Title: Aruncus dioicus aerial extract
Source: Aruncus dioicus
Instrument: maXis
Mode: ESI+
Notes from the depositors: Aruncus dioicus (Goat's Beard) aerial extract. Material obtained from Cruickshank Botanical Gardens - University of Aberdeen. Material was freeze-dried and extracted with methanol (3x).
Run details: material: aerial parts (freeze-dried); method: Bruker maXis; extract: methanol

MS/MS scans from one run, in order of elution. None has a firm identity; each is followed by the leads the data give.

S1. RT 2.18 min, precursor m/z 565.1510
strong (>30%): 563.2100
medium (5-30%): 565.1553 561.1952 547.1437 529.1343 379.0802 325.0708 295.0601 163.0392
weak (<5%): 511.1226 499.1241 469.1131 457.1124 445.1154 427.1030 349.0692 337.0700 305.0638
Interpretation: Best ion formula, uncertain: C26H29O14+. Much of the strong signal is not assigned to this ion.

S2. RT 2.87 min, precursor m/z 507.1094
strong (>30%): 303.0499 [C15H11O7+] 163.0387
medium (5-30%): 304.0533 187.0600 [C8H11O5+] 164.0421 145.0280 [C9H5O2+] 135.0437 [C8H7O2+] 127.0387 [C6H7O3+] 109.0279 [C6H5O2+]
weak (<5%): 117.0331 97.0278
Interpretation: [M+H]+ of C23H22O13; a weak lead is Quercetin-3-O-glucosyl-6''-acetate, CC(=O)OCC1OC(Oc2c(-c3ccc(O)c(O)c3)oc3cc(O)cc(O)c3c2=O)C(O)C(O)C1O or something close to it. Likely class: Flavonoids.

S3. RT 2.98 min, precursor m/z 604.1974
strong (>30%): 388.1391 [C20H22NO7+] 208.0968 [C11H14NO3+] 163.0389 120.0441 [C7H6NO+]
medium (5-30%): 586.1917 [C29H32NO12+ (loss of H2O)] 568.1818 [C29H30NO11+ (loss of 2 H2O)] 424.1598 [C20H26NO9+] 403.1144 389.1430 226.1076 [C11H16NO4+] 223.0722 209.1004 180.1019 [C10H14NO2+] 164.1071 [C10H14NO+] 145.0282 [C9H5O2+] 135.0439 [C8H7O2+] 125.0469 [C6H7NO2+•] 108.0440 [C6H6NO+]
Interpretation: Best ion formula, uncertain: C29H34NO13+.
